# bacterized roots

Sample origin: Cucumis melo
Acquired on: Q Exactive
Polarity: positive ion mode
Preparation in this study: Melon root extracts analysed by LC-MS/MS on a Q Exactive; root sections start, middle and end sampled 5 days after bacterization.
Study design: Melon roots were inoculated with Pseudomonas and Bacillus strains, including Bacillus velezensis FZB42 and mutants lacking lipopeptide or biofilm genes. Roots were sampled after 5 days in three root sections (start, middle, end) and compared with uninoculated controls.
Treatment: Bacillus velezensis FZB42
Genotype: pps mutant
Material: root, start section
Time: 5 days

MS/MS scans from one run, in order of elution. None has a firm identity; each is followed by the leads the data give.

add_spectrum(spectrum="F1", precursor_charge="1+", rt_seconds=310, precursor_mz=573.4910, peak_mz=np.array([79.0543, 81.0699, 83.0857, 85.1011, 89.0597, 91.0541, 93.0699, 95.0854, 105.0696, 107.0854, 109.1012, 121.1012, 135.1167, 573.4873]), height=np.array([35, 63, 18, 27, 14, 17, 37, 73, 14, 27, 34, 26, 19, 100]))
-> Small ions: 135.1167 C10H15+, 121.1012 C9H13+, 109.1012 C8H13+, 107.0854 C8H11+, 105.0696 C8H9+, 95.0854 C7H11+, 93.0699 C7H9+, 91.0541 C7H7+, 89.0597 C4H9O2+, 85.1011 C6H13+, 83.0857 C6H11+, 81.0699 C6H9+, 79.0543 C6H7+. Ranked ion formulas (unconfirmed): C34H69O4S+, score 0.45.

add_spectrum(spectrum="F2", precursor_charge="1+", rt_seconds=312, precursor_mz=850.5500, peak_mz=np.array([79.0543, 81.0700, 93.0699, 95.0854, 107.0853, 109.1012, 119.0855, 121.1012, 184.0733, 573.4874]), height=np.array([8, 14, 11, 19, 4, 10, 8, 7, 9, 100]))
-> Small ions: 121.1012 C9H13+, 119.0855 C9H11+, 109.1012 C8H13+, 95.0854 C7H11+, 93.0699 C7H9+, 81.0700 C6H9+, 79.0543 C6H7+.

add_spectrum(spectrum="F3", precursor_charge="1+", rt_seconds=313, precursor_mz=724.4904, peak_mz=np.array([79.0544, 81.0699, 91.0541, 93.0698, 95.0855, 105.0697, 107.0854, 109.1011, 119.0855, 121.1011, 133.1012, 135.1166, 261.2209, 595.4714]), height=np.array([26, 27, 12, 34, 23, 11, 22, 10, 10, 23, 11, 14, 9, 100]), ann=["C6H7+", "C6H9+", "C7H7+", "C7H9+", "C7H11+", "C8H9+", "C8H11+", "C8H13+", "C9H11+", "C9H13+", "C10H13+", "C10H15+", "C18H29O+", ""])
-> Best ion formula, uncertain: C38H72NNaO8P+. This ion alone may not settle the call. Confidence 0.89.

add_spectrum(spectrum="F4", precursor_charge="1+", rt_seconds=313, precursor_mz=707.4632, peak_mz=np.array([79.0544, 81.0701, 91.0541, 93.0699, 95.0857, 107.0852, 119.0852, 121.1010, 134.9816, 159.1166, 335.2575, 573.4871, 595.4703, 707.4601]), height=np.array([14, 26, 6, 20, 22, 16, 5, 18, 62, 6, 6, 18, 100, 16]), ann=["C6H7+", "C6H9+", "C7H7+", "C7H9+", "C7H11+", "C8H11+", "C9H11+", "C9H13+", "CH5NaO4P+", "C12H15+", "C21H35O3+", "", "", "precursor"])
-> C38H69NaO8P+; most likely C38H69O8P as [M+Na]+. No structure assigned. Class: Glycerophospholipids. Confidence 0.91.
Chance of each structure for C38H69O8P [M+Na]+: CCC=CCC=CCC=CCCCCCCCC(=O)OC(COC(=O)CCCCCCCCCCCCCCC)COP(=O)(O)OC (0.30) | CCC=CCC=CCC=CCCCCCCCC(=O)OCC(COP(=O)(O)OC)OC(=O)CCCCCCCCCCCCCCC (in silico) (0.04) | CCCCC=CCC=CCCCCCCCC(=O)OC(COC(=O)CCCCCCCC=CCCCCCCC)COP(=O)(O)OC (0.03) | not listed (0.63)

add_spectrum(spectrum="F5", precursor_charge="1+", rt_seconds=313, precursor_mz=707.4595, peak_mz=np.array([79.0543, 81.0700, 91.0541, 93.0697, 95.0853, 107.0856, 109.1009, 121.1010, 134.9815, 135.1169, 573.4885, 578.5214, 595.4692, 707.4650]), height=np.array([14, 16, 5, 17, 25, 14, 12, 13, 66, 7, 12, 12, 100, 20]), ann=["C6H7+", "C6H9+", "C7H7+", "C7H9+", "C7H11+", "C8H11+", "C8H13+", "C9H13+", "CH5NaO4P+", "C10H15+", "C37H65O4+", "", "", "precursor"])
-> C38H69NaO8P+; most likely C38H69O8P as [M+Na]+. No structure assigned. Class: Glycerophospholipids. Confidence 0.92.
Chance of each structure for C38H69O8P [M+Na]+: CCC=CCC=CCC=CCCCCCCCC(=O)OC(COC(=O)CCCCCCCCCCCCCCC)COP(=O)(O)OC (0.30) | CCC=CCC=CCC=CCCCCCCCC(=O)OCC(COP(=O)(O)OC)OC(=O)CCCCCCCCCCCCCCC (in silico) (0.04) | CCCCC=CCC=CCCCCCCCC(=O)OC(COC(=O)CCCCCCCC=CCCCCCCC)COP(=O)(O)OC (0.03) | not listed (0.63)

add_spectrum(spectrum="F6", precursor_charge="1+", rt_seconds=314, precursor_mz=338.2600, peak_mz=np.array([91.0541, 125.0151, 212.2370, 246.1980, 338.2602]), height=np.array([90, 100, 77, 26, 90]), ann=["C7H7+", "C7H6Cl+", "C14H30N+", "C14H29ClN+", "precursor"])
-> C21H37ClN+; most likely C21H37ClN as [M]+. No structure assigned. Class: Benzene and substituted derivatives. Confidence 0.80.
Chance of each structure for C21H37ClN [M]+: benzyl-(chloromethyl)-dodecyl-methylazanium, CCCCCCCCCCCC[N+](C)(CCl)Cc1ccccc1 (0.30) | [chloro(phenyl)methyl]-dodecyl-dimethylazanium, CCCCCCCCCCCC[N+](C)(C)C(Cl)c1ccccc1 (0.30) | not listed (0.40)

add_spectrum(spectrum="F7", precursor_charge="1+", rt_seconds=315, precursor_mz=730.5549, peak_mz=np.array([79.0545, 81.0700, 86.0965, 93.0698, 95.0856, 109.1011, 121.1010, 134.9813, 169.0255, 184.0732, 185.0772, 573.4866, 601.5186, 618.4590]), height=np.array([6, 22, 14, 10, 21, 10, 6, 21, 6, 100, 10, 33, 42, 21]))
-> Small ions: 121.1010 C9H13+, 109.1011 C8H13+, 95.0856 C7H11+, 93.0698 C7H9+, 86.0965 C5H12N+, 81.0700 C6H9+, 79.0545 C6H7+.

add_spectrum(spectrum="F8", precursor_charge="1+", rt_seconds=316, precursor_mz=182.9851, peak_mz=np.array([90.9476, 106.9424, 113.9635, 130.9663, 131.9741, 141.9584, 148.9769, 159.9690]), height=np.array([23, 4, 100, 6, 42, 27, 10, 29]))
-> Probably not a sample metabolite as such: iron adduct ion, FeC5H7N2O2+. Confidence 0.91.

add_spectrum(spectrum="F9", precursor_charge="1+", rt_seconds=319, precursor_mz=806.5642, peak_mz=np.array([86.0965, 95.0855, 146.9815, 184.0731, 304.2627, 445.1693, 601.5217, 623.4995, 747.4908, 806.5633]), height=np.array([48, 5, 60, 100, 19, 4, 5, 40, 13, 13]), ann=["C5H12N+", "C7H11+", "C2H5NaO4P+", "", "C20H34NO+", "", "", "", "C41H73NaO8P+", "precursor"])
-> Best ion formula, uncertain: C44H82NNaO8P+. A better scan would help confirm this. Confidence 0.68.

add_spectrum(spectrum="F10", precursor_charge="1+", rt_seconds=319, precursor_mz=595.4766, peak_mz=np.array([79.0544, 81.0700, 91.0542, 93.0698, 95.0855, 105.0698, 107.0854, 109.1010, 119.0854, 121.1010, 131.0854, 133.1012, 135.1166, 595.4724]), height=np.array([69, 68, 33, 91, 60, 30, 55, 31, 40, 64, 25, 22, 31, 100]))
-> Small ions: 135.1166 C10H15+, 133.1012 C10H13+, 131.0854 C10H11+, 121.1010 C9H13+, 119.0854 C9H11+, 109.1010 C8H13+, 107.0854 C8H11+, 105.0698 C8H9+, 95.0855 C7H11+, 93.0698 C7H9+, 91.0542 C7H7+, 81.0700 C6H9+, 79.0544 C6H7+. Ranked ion formulas (unconfirmed): C32H67O9+, score 0.37.

add_spectrum(spectrum="F11", precursor_charge="1+", rt_seconds=319, precursor_mz=707.4622, peak_mz=np.array([79.0542, 81.0698, 93.0699, 95.0855, 107.0854, 109.1012, 121.1012, 134.9816, 135.1168, 335.2578, 573.4899, 578.5140, 595.4697, 707.4626]), height=np.array([14, 19, 23, 22, 11, 10, 13, 69, 12, 10, 15, 10, 100, 25]), ann=["C6H7+", "C6H9+", "C7H9+", "C7H11+", "C8H11+", "C8H13+", "C9H13+", "CH5NaO4P+", "C10H15+", "C21H35O3+", "", "", "", "precursor"])
-> C38H69NaO8P+; most likely C38H69O8P as [M+Na]+. No structure assigned. Class: Glycerophospholipids. Confidence 0.91.
Chance of each structure for C38H69O8P [M+Na]+: CCC=CCC=CCC=CCCCCCCCC(=O)OC(COC(=O)CCCCCCCCCCCCCCC)COP(=O)(O)OC (0.30) | CCC=CCC=CCC=CCCCCCCCC(=O)OCC(COP(=O)(O)OC)OC(=O)CCCCCCCCCCCCCCC (in silico) (0.04) | CCCCC=CCC=CCCCCCCCC(=O)OC(COC(=O)CCCCCCCC=CCCCCCCC)COP(=O)(O)OC (0.03) | not listed (0.63)

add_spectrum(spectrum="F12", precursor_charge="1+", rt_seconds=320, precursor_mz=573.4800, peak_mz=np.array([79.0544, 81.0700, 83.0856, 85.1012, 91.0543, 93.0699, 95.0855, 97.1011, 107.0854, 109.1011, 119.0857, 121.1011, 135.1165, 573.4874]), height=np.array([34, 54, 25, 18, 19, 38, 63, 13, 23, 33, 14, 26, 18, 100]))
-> Small ions: 135.1165 C10H15+, 121.1011 C9H13+, 119.0857 C9H11+, 109.1011 C8H13+, 107.0854 C8H11+, 97.1011 C7H13+, 95.0855 C7H11+, 93.0699 C7H9+, 91.0543 C7H7+, 85.1012 C6H13+, 83.0856 C6H11+, 81.0700 C6H9+, 79.0544 C6H7+.

add_spectrum(spectrum="F13", precursor_charge="1+", rt_seconds=320, precursor_mz=707.4601, peak_mz=np.array([79.0542, 81.0700, 93.0698, 95.0856, 107.0855, 109.1012, 119.0857, 121.1010, 134.9817, 135.1168, 573.4859, 578.5184, 595.4701, 707.4619]), height=np.array([17, 28, 23, 26, 13, 12, 10, 16, 79, 9, 12, 9, 100, 18]), ann=["C6H7+", "C6H9+", "C7H9+", "C7H11+", "C8H11+", "C8H13+", "C9H11+", "C9H13+", "CH5NaO4P+", "C10H15+", "", "", "", "precursor"])
-> C38H69NaO8P+; most likely C38H69O8P as [M+Na]+. No structure assigned. Class: Glycerophospholipids. Confidence 0.91.
Chance of each structure for C38H69O8P [M+Na]+: CCC=CCC=CCC=CCCCCCCCC(=O)OC(COC(=O)CCCCCCCCCCCCCCC)COP(=O)(O)OC (0.30) | CCC=CCC=CCC=CCCCCCCCC(=O)OCC(COP(=O)(O)OC)OC(=O)CCCCCCCCCCCCCCC (in silico) (0.04) | CCCCC=CCC=CCCCCCCCC(=O)OC(COC(=O)CCCCCCCC=CCCCCCCC)COP(=O)(O)OC (0.03) | not listed (0.63)

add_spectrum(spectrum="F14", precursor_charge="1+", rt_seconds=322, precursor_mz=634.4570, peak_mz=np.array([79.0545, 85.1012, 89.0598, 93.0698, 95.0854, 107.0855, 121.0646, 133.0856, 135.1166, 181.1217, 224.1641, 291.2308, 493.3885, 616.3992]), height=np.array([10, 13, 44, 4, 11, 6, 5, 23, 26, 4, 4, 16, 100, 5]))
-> Small ions: 135.1166 C10H15+, 133.0856 C6H13O3+, 107.0855 C8H11+, 95.0854 C7H11+, 89.0598 C4H9O2+, 85.1012 C6H13+, 79.0545 C6H7+.

add_spectrum(spectrum="F15", precursor_charge="1+", rt_seconds=324, precursor_mz=304.2991, peak_mz=np.array([91.0542, 212.2370, 304.2991]), height=np.array([45, 26, 100]), ann=["C7H7+", "C14H30N+", "precursor"])
-> C21H38N+; most likely C21H38N as [M]+. No structure assigned. Class: Benzene and substituted derivatives. Confidence 0.87.
Chance of each structure for C21H38N [M]+: Benzododecinium, CCCCCCCCCCCC[N+](C)(C)Cc1ccccc1 (0.30) | benzyl-dodecan-2-yl-dimethylazanium, CCCCCCCCCCC(C)[N+](C)(C)Cc1ccccc1 (0.05) | not listed (0.65)

add_spectrum(spectrum="F16", precursor_charge="1+", rt_seconds=325, precursor_mz=724.4907, peak_mz=np.array([79.0543, 81.0700, 91.0541, 93.0698, 95.0854, 105.0698, 107.0854, 109.1010, 119.0854, 121.1010, 133.1010, 135.1166, 261.2208, 595.4713]), height=np.array([27, 27, 14, 41, 26, 11, 24, 13, 12, 25, 11, 17, 9, 100]), ann=["C6H7+", "C6H9+", "C7H7+", "C7H9+", "C7H11+", "C8H9+", "C8H11+", "C8H13+", "C9H11+", "C9H13+", "C10H13+", "C10H15+", "C18H29O+", ""])
-> Best ion formula, uncertain: C38H72NNaO8P+. This ion alone may not settle the call. Confidence 0.90.

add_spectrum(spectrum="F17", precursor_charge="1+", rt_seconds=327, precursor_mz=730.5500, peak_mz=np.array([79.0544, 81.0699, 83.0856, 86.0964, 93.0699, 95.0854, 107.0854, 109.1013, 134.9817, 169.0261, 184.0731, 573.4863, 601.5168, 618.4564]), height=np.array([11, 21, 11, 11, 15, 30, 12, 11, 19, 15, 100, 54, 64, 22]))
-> Small ions: 109.1013 C8H13+, 107.0854 C8H11+, 95.0854 C7H11+, 93.0699 C7H9+, 86.0964 C5H12N+, 83.0856 C6H11+, 81.0699 C6H9+, 79.0544 C6H7+.

add_spectrum(spectrum="F18", precursor_charge="1+", rt_seconds=327, precursor_mz=806.5638, peak_mz=np.array([86.0964, 125.0000, 146.9816, 184.0730, 387.2903, 623.4965, 747.4908, 806.5632]), height=np.array([22, 7, 25, 100, 4, 13, 7, 6]), ann=["C5H12N+", "", "C2H5NaO4P+", "", "C25H39O3+", "", "C41H73NaO8P+", "precursor"])
-> Best ion formula, uncertain: C44H82NNaO8P+. Class: Glycerophospholipids. A better scan would help confirm this. Confidence 0.79.

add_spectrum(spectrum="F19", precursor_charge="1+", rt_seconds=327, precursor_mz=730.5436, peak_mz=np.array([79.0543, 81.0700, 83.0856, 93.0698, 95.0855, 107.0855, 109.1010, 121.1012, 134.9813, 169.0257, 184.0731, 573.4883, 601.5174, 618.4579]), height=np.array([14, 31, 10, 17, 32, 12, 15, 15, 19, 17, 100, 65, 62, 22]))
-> Small ions: 121.1012 C9H13+, 109.1010 C8H13+, 107.0855 C8H11+, 95.0855 C7H11+, 93.0698 C7H9+, 83.0856 C6H11+, 81.0700 C6H9+, 79.0543 C6H7+.

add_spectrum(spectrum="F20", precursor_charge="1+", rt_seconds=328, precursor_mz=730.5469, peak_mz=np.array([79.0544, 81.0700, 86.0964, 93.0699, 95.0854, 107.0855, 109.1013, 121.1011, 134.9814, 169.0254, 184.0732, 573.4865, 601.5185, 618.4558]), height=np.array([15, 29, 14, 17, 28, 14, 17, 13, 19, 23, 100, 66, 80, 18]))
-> Small ions: 121.1011 C9H13+, 109.1013 C8H13+, 107.0855 C8H11+, 95.0854 C7H11+, 93.0699 C7H9+, 86.0964 C5H12N+, 81.0700 C6H9+, 79.0544 C6H7+.

add_spectrum(spectrum="F21", precursor_charge="1+", rt_seconds=329, precursor_mz=332.3306, peak_mz=np.array([91.0541, 240.2683, 332.3306]), height=np.array([42, 25, 100]), ann=["C7H7+", "C16H34N+", "precursor"])
-> [M]+ of C23H42N; probably Benzyl-dimethyl-tetradecylammonium, CCCCCCCCCCCCCC[N+](C)(C)Cc1ccccc1 or a near isomer. Class: Benzene and substituted derivatives. Confidence 0.71.
Chance of each structure: Benzyl-dimethyl-tetradecylammonium, CCCCCCCCCCCCCC[N+](C)(C)Cc1ccccc1 as [M]+ (0.71) | Piptamine(antibiotic), CCCCCCCCCCCCCCCN(C)Cc1ccccc1 as [M+H]+ (0.04) | N-benzylhexadecan-1-amine, CCCCCCCCCCCCCCCCNCc1ccccc1 as [M+H]+ (0.03) | not listed (0.22)

add_spectrum(spectrum="F22", precursor_charge="1+", rt_seconds=330, precursor_mz=304.2990, peak_mz=np.array([91.0541, 136.1119, 212.2370, 304.2990]), height=np.array([48, 2, 27, 100]), ann=["C7H7+", "C9H14N+", "C14H30N+", "precursor"])
-> C21H38N+; most likely C21H38N as [M]+. No structure assigned. Class: Benzene and substituted derivatives. Confidence 0.87.
Chance of each structure for C21H38N [M]+: Benzododecinium, CCCCCCCCCCCC[N+](C)(C)Cc1ccccc1 (0.30) | benzyl-dodecan-2-yl-dimethylazanium, CCCCCCCCCCC(C)[N+](C)(C)Cc1ccccc1 (0.05) | not listed (0.65)

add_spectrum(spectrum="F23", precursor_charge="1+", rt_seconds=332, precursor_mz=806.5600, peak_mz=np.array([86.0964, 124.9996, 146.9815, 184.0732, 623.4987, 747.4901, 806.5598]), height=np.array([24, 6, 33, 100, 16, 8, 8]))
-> Tentatively the lipid PC 38:7 (C46H78NO8P, [M+H]+). What was isolated is the M+2 isotope of that ion. Confidence 0.56.

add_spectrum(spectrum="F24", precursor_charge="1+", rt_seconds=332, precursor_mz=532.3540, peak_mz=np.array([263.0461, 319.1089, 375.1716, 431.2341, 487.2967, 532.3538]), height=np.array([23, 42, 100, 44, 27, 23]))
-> Losses from the precursor: C2H7N to 487.2967. Ranked ion formulas (unconfirmed): C31H51NO4P+, score 0.34.

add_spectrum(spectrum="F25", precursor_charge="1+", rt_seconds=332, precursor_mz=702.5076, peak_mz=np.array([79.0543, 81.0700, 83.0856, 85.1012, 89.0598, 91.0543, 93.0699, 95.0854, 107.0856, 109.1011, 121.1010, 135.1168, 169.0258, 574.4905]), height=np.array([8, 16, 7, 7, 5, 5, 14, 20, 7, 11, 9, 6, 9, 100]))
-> The ion is C38H73NO8P+. A better scan would help confirm this.

add_spectrum(spectrum="F26", precursor_charge="1+", rt_seconds=333, precursor_mz=487.2961, peak_mz=np.array([263.0463, 319.1088, 375.1716, 431.2338]), height=np.array([42, 55, 100, 19]), ann=["C13H12O4P+", "C17H20O4P+", "C21H28O4P+", "C25H36O4P+"])
-> Tentatively CC(C)(C)c1cc2c(c(C(C)(C)C)c1)OP(=O)(O)Oc1c(cc(C(C)(C)C)cc1C(C)(C)C)C2 (C29H43O4P, [M+H]+). Class: Organic phosphoric acids and derivatives. Confidence 0.54.
Chance of each structure for C29H43O4P [M+H]+: CC(C)(C)c1cc2c(c(C(C)(C)C)c1)OP(=O)(O)Oc1c(cc(C(C)(C)C)cc1C(C)(C)C)C2 (0.54) | CC(C)(C)c1ccc2c(C(C)(C)C)c1Cc1c(C(C)(C)C)ccc(c1C(C)(C)C)OP(=O)(O)O2 (0.04) | COP1(=O)Oc2c(cc(C(C)(C)C)cc2C(C)(C)C)-c2cc(C(C)(C)C)cc(C(C)(C)C)c2O1 (0.04) | CC(C)(C)c1cc2c(c(C(C)(C)C)c1)Cc1c(cc(C(C)(C)C)cc1C(C)(C)C)OP(=O)(O)O2 (0.04) | not listed (0.34)

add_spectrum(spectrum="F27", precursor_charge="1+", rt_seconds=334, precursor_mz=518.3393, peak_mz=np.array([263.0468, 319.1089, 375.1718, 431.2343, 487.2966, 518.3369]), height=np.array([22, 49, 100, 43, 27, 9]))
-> Losses from the precursor: CH5N to 487.2966. Ranked ion formulas (unconfirmed): C30H49NO4P+, score 0.38.

add_spectrum(spectrum="F28", precursor_charge="1+", rt_seconds=334, precursor_mz=332.3306, peak_mz=np.array([91.0542, 240.2683, 332.3307]), height=np.array([45, 25, 100]), ann=["C7H7+", "C16H34N+", "precursor"])
-> [M]+ of C23H42N; probably Benzyl-dimethyl-tetradecylammonium, CCCCCCCCCCCCCC[N+](C)(C)Cc1ccccc1 or a near isomer. Class: Benzene and substituted derivatives. Confidence 0.71.
Chance of each structure: Benzyl-dimethyl-tetradecylammonium, CCCCCCCCCCCCCC[N+](C)(C)Cc1ccccc1 as [M]+ (0.71) | Piptamine(antibiotic), CCCCCCCCCCCCCCCN(C)Cc1ccccc1 as [M+H]+ (0.04) | N-benzylhexadecan-1-amine, CCCCCCCCCCCCCCCCNCc1ccccc1 as [M+H]+ (0.04) | not listed (0.21)

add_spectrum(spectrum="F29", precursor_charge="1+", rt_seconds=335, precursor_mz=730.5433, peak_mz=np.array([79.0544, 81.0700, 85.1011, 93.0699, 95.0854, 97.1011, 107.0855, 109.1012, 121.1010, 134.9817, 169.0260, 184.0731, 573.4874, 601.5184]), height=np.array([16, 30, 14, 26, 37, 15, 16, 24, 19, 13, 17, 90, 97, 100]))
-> Small ions: 121.1010 C9H13+, 109.1012 C8H13+, 107.0855 C8H11+, 97.1011 C7H13+, 95.0854 C7H11+, 93.0699 C7H9+, 85.1011 C6H13+, 81.0700 C6H9+, 79.0544 C6H7+.
